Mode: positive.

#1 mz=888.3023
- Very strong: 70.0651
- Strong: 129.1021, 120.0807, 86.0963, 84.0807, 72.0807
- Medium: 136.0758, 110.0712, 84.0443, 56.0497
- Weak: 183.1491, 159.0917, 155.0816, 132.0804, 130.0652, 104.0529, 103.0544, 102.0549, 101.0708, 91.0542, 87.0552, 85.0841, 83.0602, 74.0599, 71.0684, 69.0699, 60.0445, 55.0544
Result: Fragments with one fitting formula: 159.0917 C10H11N2+, 110.0712 C5H8N3+, 102.0549 C4H8NO2+, 101.0708 C4H9N2O+, 91.0542 C7H7+, 86.0963 C5H12N+, 84.0807 C5H10N+, 84.0443 C4H6NO+, 74.0599 C3H8NO+, 72.0807 C4H10N+, 70.0651 C4H8N+, 69.0699 C5H9+, 56.0497 C3H6N+, 55.0544 C4H7+. Possible markers: 110.0712 (histidine immonium), 86.0963 (leucine or isoleucine immonium), 84.0807 (lysine or pipecolate immonium). tR 341 s.

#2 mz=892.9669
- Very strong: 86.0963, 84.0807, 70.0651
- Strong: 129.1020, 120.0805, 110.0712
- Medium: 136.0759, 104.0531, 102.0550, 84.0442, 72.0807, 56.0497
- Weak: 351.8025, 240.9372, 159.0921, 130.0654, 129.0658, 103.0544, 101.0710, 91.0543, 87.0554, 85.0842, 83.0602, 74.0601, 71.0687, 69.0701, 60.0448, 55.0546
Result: Fragments with one fitting formula: 159.0921 C10H11N2+, 130.0654 C9H8N+, 110.0712 C5H8N3+, 103.0544 C8H7+, 102.0550 C4H8NO2+, 101.0710 C4H9N2O+, 91.0543 C7H7+, 87.0554 C3H7N2O+, 86.0963 C5H12N+, 84.0807 C5H10N+, 84.0442 C4H6NO+, 83.0602 C4H7N2+, 74.0601 C3H8NO+, 72.0807 C4H10N+, 70.0651 C4H8N+, 69.0701 C5H9+, 60.0448 C2H6NO+, 56.0497 C3H6N+, 55.0546 C4H7+. Possible markers: 110.0712 (histidine immonium), 86.0963 (leucine or isoleucine immonium), 84.0807 (lysine or pipecolate immonium). tR 342 s.

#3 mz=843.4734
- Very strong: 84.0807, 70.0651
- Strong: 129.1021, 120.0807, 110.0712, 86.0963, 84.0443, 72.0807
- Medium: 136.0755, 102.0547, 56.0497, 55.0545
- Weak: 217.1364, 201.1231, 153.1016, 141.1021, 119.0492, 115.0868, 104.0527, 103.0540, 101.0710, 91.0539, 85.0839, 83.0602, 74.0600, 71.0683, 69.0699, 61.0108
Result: Fragments with one fitting formula: 141.1021 C7H13N2O+, 115.0868 C5H11N2O+, 110.0712 C5H8N3+, 103.0540 C8H7+, 102.0547 C4H8NO2+, 101.0710 C4H9N2O+, 91.0539 C7H7+, 86.0963 C5H12N+, 84.0807 C5H10N+, 84.0443 C4H6NO+, 83.0602 C4H7N2+, 74.0600 C3H8NO+, 72.0807 C4H10N+, 70.0651 C4H8N+, 69.0699 C5H9+, 56.0497 C3H6N+, 55.0545 C4H7+. Possible markers: 110.0712 (histidine immonium), 86.0963 (leucine or isoleucine immonium), 84.0807 (lysine or pipecolate immonium). tR 351 s.

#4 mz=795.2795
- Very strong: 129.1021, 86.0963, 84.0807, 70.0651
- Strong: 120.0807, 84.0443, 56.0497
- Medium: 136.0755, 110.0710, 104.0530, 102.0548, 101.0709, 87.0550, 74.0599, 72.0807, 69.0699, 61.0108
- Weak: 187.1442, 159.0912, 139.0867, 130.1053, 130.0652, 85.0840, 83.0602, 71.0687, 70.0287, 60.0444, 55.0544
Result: Fragments with one fitting formula: 159.0912 C10H11N2+, 130.0652 C9H8N+, 110.0710 C5H8N3+, 102.0548 C4H8NO2+, 101.0709 C4H9N2O+, 87.0550 C3H7N2O+, 86.0963 C5H12N+, 84.0807 C5H10N+, 84.0443 C4H6NO+, 74.0599 C3H8NO+, 72.0807 C4H10N+, 70.0651 C4H8N+, 69.0699 C5H9+, 60.0444 C2H6NO+, 56.0497 C3H6N+, 55.0544 C4H7+. Possible markers: 110.0710 (histidine immonium), 86.0963 (leucine or isoleucine immonium), 84.0807 (lysine or pipecolate immonium). tR 354 s.

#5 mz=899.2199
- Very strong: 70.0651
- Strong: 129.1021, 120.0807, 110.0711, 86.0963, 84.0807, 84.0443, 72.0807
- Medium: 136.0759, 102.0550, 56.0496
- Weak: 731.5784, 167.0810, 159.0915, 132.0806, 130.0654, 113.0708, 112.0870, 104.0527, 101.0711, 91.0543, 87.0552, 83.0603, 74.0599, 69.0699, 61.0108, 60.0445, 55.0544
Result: Fragments with one fitting formula: 159.0915 C10H11N2+, 130.0654 C9H8N+, 113.0708 C5H9N2O+, 110.0711 C5H8N3+, 102.0550 C4H8NO2+, 91.0543 C7H7+, 87.0552 C3H7N2O+, 86.0963 C5H12N+, 84.0807 C5H10N+, 84.0443 C4H6NO+, 83.0603 C4H7N2+, 74.0599 C3H8NO+, 72.0807 C4H10N+, 70.0651 C4H8N+, 60.0445 C2H6NO+, 56.0496 C3H6N+, 55.0544 C4H7+. Possible markers: 110.0711 (histidine immonium), 86.0963 (leucine or isoleucine immonium), 84.0807 (lysine or pipecolate immonium). tR 344 s.

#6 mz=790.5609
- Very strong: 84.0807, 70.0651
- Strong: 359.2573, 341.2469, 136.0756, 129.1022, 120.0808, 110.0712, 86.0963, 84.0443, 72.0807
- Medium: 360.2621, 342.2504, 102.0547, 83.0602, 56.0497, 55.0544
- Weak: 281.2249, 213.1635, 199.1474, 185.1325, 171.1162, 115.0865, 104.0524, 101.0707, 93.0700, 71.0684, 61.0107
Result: Fragments with one fitting formula: 171.1162 C13H15+, 115.0865 C5H11N2O+, 110.0712 C5H8N3+, 102.0547 C4H8NO2+, 101.0707 C4H9N2O+, 93.0700 C7H9+, 86.0963 C5H12N+, 84.0807 C5H10N+, 84.0443 C4H6NO+, 83.0602 C4H7N2+, 72.0807 C4H10N+, 70.0651 C4H8N+, 56.0497 C3H6N+, 55.0544 C4H7+. Possible markers: 110.0712 (histidine immonium), 86.0963 (leucine or isoleucine immonium), 84.0807 (lysine or pipecolate immonium). tR 347 s.

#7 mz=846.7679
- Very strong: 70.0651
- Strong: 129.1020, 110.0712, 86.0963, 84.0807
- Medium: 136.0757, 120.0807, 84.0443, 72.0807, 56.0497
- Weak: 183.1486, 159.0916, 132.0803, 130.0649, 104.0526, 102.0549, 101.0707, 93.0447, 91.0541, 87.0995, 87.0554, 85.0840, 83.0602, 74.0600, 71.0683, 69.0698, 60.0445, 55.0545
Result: Fragments with one fitting formula: 159.0916 C10H11N2+, 132.0803 C9H10N+, 130.0649 C9H8N+, 110.0712 C5H8N3+, 102.0549 C4H8NO2+, 101.0707 C4H9N2O+, 93.0447 C5H5N2+, 91.0541 C7H7+, 87.0554 C3H7N2O+, 86.0963 C5H12N+, 84.0807 C5H10N+, 84.0443 C4H6NO+, 83.0602 C4H7N2+, 74.0600 C3H8NO+, 72.0807 C4H10N+, 70.0651 C4H8N+, 56.0497 C3H6N+, 55.0545 C4H7+. Possible markers: 110.0712 (histidine immonium), 86.0963 (leucine or isoleucine immonium), 84.0807 (lysine or pipecolate immonium). tR 344 s.

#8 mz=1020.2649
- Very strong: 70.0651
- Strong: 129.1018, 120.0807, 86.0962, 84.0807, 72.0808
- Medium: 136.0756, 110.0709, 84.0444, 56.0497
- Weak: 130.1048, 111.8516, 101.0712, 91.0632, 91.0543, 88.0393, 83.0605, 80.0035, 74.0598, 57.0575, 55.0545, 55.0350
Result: Fragments with one fitting formula: 110.0709 C5H8N3+, 101.0712 C4H9N2O+, 91.0543 C7H7+, 88.0393 C3H6NO2+, 86.0962 C5H12N+, 84.0807 C5H10N+, 84.0444 C4H6NO+, 83.0605 C4H7N2+, 74.0598 C3H8NO+, 72.0808 C4H10N+, 70.0651 C4H8N+, 56.0497 C3H6N+, 55.0545 C4H7+. Possible markers: 110.0709 (histidine immonium), 86.0962 (leucine or isoleucine immonium), 84.0807 (lysine or pipecolate immonium). tR 342 s.

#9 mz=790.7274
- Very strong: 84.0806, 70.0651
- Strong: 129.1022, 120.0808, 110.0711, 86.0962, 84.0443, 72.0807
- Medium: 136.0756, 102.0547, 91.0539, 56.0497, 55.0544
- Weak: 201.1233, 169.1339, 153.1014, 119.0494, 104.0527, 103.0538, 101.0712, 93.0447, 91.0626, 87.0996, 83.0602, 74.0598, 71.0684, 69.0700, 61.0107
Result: Fragments with one fitting formula: 169.1339 C9H17N2O+, 110.0711 C5H8N3+, 103.0538 C8H7+, 102.0547 C4H8NO2+, 101.0712 C4H9N2O+, 93.0447 C5H5N2+, 91.0539 C7H7+, 86.0962 C5H12N+, 84.0806 C5H10N+, 84.0443 C4H6NO+, 83.0602 C4H7N2+, 74.0598 C3H8NO+, 72.0807 C4H10N+, 70.0651 C4H8N+, 69.0700 C5H9+, 56.0497 C3H6N+, 55.0544 C4H7+. Possible markers: 110.0711 (histidine immonium), 86.0962 (leucine or isoleucine immonium), 84.0806 (lysine or pipecolate immonium). tR 349 s.

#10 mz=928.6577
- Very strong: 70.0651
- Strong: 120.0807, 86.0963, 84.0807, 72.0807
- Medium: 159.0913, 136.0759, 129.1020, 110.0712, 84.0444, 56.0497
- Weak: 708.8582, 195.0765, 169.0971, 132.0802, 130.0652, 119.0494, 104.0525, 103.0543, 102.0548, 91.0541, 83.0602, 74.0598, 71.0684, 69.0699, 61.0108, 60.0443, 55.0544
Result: Fragments with one fitting formula: 159.0913 C10H11N2+, 132.0802 C9H10N+, 130.0652 C9H8N+, 110.0712 C5H8N3+, 103.0543 C8H7+, 102.0548 C4H8NO2+, 91.0541 C7H7+, 86.0963 C5H12N+, 84.0807 C5H10N+, 84.0444 C4H6NO+, 83.0602 C4H7N2+, 74.0598 C3H8NO+, 72.0807 C4H10N+, 70.0651 C4H8N+, 60.0443 C2H6NO+, 56.0497 C3H6N+, 55.0544 C4H7+. Possible markers: 110.0712 (histidine immonium), 86.0963 (leucine or isoleucine immonium), 84.0807 (lysine or pipecolate immonium). tR 340 s.

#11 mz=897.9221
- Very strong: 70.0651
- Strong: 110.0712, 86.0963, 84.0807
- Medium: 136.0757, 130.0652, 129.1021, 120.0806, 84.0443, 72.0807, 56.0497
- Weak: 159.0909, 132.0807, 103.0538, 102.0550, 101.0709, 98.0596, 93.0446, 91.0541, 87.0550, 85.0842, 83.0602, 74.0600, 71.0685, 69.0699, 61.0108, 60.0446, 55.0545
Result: Fragments with one fitting formula: 159.0909 C10H11N2+, 130.0652 C9H8N+, 110.0712 C5H8N3+, 102.0550 C4H8NO2+, 101.0709 C4H9N2O+, 91.0541 C7H7+, 86.0963 C5H12N+, 84.0807 C5H10N+, 84.0443 C4H6NO+, 83.0602 C4H7N2+, 74.0600 C3H8NO+, 72.0807 C4H10N+, 70.0651 C4H8N+, 56.0497 C3H6N+, 55.0545 C4H7+. Possible markers: 110.0712 (histidine immonium), 86.0963 (leucine or isoleucine immonium), 84.0807 (lysine or pipecolate immonium). tR 341 s.

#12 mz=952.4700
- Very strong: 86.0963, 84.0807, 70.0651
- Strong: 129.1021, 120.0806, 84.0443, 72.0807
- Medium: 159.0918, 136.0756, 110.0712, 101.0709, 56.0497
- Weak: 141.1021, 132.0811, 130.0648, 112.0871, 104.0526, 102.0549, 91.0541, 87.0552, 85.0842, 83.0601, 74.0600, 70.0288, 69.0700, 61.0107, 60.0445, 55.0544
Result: Fragments with one fitting formula: 159.0918 C10H11N2+, 141.1021 C7H13N2O+, 132.0811 C9H10N+, 130.0648 C9H8N+, 110.0712 C5H8N3+, 102.0549 C4H8NO2+, 101.0709 C4H9N2O+, 91.0541 C7H7+, 87.0552 C3H7N2O+, 86.0963 C5H12N+, 84.0807 C5H10N+, 84.0443 C4H6NO+, 83.0601 C4H7N2+, 74.0600 C3H8NO+, 72.0807 C4H10N+, 70.0651 C4H8N+, 70.0288 C3H4NO+, 60.0445 C2H6NO+, 56.0497 C3H6N+, 55.0544 C4H7+. Possible markers: 110.0712 (histidine immonium), 86.0963 (leucine or isoleucine immonium), 84.0807 (lysine or pipecolate immonium). tR 348 s.

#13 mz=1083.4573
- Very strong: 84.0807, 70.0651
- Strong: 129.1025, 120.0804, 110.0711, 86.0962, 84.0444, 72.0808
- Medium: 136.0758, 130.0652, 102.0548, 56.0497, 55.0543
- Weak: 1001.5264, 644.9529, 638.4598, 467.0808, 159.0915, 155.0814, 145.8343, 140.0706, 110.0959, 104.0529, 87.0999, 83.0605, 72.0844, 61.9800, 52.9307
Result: Fragments with one fitting formula: 159.0915 C10H11N2+, 155.0814 C7H11N2O2+, 140.0706 C7H10NO2+, 130.0652 C9H8N+, 110.0959 C7H12N+, 110.0711 C5H8N3+, 102.0548 C4H8NO2+, 86.0962 C5H12N+, 84.0807 C5H10N+, 84.0444 C4H6NO+, 83.0605 C4H7N2+, 72.0808 C4H10N+, 70.0651 C4H8N+, 56.0497 C3H6N+, 55.0543 C4H7+. Possible markers: 110.0711 (histidine immonium), 86.0962 (leucine or isoleucine immonium), 84.0807 (lysine or pipecolate immonium). tR 345 s.

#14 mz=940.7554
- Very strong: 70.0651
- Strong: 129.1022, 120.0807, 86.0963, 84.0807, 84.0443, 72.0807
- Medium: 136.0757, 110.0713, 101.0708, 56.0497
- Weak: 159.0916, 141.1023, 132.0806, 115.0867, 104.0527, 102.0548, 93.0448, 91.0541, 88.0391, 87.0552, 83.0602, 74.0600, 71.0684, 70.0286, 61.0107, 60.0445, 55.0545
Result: Fragments with one fitting formula: 159.0916 C10H11N2+, 132.0806 C9H10N+, 110.0713 C5H8N3+, 101.0708 C4H9N2O+, 91.0541 C7H7+, 87.0552 C3H7N2O+, 86.0963 C5H12N+, 84.0807 C5H10N+, 84.0443 C4H6NO+, 83.0602 C4H7N2+, 74.0600 C3H8NO+, 72.0807 C4H10N+, 70.0651 C4H8N+, 70.0286 C3H4NO+, 56.0497 C3H6N+, 55.0545 C4H7+. Possible markers: 110.0713 (histidine immonium), 86.0963 (leucine or isoleucine immonium), 84.0807 (lysine or pipecolate immonium). tR 340 s.

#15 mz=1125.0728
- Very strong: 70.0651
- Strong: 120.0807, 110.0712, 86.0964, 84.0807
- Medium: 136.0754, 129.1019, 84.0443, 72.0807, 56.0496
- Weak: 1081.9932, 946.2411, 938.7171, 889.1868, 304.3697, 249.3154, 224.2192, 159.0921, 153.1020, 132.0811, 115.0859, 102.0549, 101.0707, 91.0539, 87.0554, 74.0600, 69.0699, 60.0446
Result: Fragments with one fitting formula: 159.0921 C10H11N2+, 110.0712 C5H8N3+, 86.0964 C5H12N+, 84.0807 C5H10N+, 84.0443 C4H6NO+, 74.0600 C3H8NO+, 72.0807 C4H10N+, 70.0651 C4H8N+, 69.0699 C5H9+, 56.0496 C3H6N+. Possible markers: 110.0712 (histidine immonium), 86.0964 (leucine or isoleucine immonium), 84.0807 (lysine or pipecolate immonium). tR 339 s.

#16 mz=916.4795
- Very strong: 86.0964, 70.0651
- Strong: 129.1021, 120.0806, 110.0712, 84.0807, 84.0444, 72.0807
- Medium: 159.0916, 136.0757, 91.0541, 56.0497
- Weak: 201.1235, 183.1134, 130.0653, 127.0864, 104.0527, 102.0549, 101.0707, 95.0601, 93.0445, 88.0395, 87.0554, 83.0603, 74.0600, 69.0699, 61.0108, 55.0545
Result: Fragments with one fitting formula: 159.0916 C10H11N2+, 130.0653 C9H8N+, 127.0864 C6H11N2O+, 110.0712 C5H8N3+, 102.0549 C4H8NO2+, 101.0707 C4H9N2O+, 91.0541 C7H7+, 88.0395 C3H6NO2+, 87.0554 C3H7N2O+, 86.0964 C5H12N+, 84.0807 C5H10N+, 84.0444 C4H6NO+, 83.0603 C4H7N2+, 72.0807 C4H10N+, 70.0651 C4H8N+, 69.0699 C5H9+, 56.0497 C3H6N+, 55.0545 C4H7+. Possible markers: 110.0712 (histidine immonium), 86.0964 (leucine or isoleucine immonium), 84.0807 (lysine or pipecolate immonium). tR 342 s.

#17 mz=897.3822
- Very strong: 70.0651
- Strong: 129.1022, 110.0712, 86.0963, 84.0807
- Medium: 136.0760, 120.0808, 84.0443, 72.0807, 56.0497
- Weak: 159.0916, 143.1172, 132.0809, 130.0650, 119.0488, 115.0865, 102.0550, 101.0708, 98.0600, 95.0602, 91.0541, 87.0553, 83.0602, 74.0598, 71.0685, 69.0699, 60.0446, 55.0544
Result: Fragments with one fitting formula: 159.0916 C10H11N2+, 130.0650 C9H8N+, 110.0712 C5H8N3+, 102.0550 C4H8NO2+, 86.0963 C5H12N+, 84.0807 C5H10N+, 84.0443 C4H6NO+, 83.0602 C4H7N2+, 74.0598 C3H8NO+, 72.0807 C4H10N+, 70.0651 C4H8N+, 56.0497 C3H6N+, 55.0544 C4H7+. Possible markers: 110.0712 (histidine immonium), 86.0963 (leucine or isoleucine immonium), 84.0807 (lysine or pipecolate immonium). tR 340 s.

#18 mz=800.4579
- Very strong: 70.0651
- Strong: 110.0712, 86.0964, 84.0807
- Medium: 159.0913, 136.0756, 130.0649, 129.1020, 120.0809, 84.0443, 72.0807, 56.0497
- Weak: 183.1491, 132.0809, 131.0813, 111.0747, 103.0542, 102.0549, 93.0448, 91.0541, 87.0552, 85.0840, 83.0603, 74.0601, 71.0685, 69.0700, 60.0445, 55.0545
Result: Fragments with one fitting formula: 159.0913 C10H11N2+, 132.0809 C9H10N+, 130.0649 C9H8N+, 110.0712 C5H8N3+, 102.0549 C4H8NO2+, 91.0541 C7H7+, 87.0552 C3H7N2O+, 86.0964 C5H12N+, 84.0807 C5H10N+, 84.0443 C4H6NO+, 83.0603 C4H7N2+, 74.0601 C3H8NO+, 72.0807 C4H10N+, 70.0651 C4H8N+, 60.0445 C2H6NO+, 56.0497 C3H6N+. Possible markers: 110.0712 (histidine immonium), 86.0964 (leucine or isoleucine immonium), 84.0807 (lysine or pipecolate immonium). tR 348 s.

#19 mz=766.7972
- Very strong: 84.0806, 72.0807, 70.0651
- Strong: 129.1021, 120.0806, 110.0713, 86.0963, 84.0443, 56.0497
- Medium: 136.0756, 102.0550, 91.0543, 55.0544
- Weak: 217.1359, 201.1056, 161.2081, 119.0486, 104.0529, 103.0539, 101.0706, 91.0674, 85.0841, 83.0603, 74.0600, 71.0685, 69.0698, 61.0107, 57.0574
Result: Fragments with one fitting formula: 110.0713 C5H8N3+, 103.0539 C8H7+, 102.0550 C4H8NO2+, 101.0706 C4H9N2O+, 91.0543 C7H7+, 86.0963 C5H12N+, 84.0806 C5H10N+, 84.0443 C4H6NO+, 83.0603 C4H7N2+, 74.0600 C3H8NO+, 72.0807 C4H10N+, 70.0651 C4H8N+, 69.0698 C5H9+, 56.0497 C3H6N+, 55.0544 C4H7+. Possible markers: 110.0713 (histidine immonium), 86.0963 (leucine or isoleucine immonium), 84.0806 (lysine or pipecolate immonium). tR 344 s.

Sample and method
Sample origin: Mus musculus
Acquired on: Q Exactive
Study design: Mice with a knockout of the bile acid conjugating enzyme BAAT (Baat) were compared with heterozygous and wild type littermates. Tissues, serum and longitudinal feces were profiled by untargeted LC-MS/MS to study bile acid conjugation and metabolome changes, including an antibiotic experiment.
Extract: 70% methanol
Material: liver
Study: BAAT knockout mouse metabolome
Tags: Mouse, bile acid, BAAT
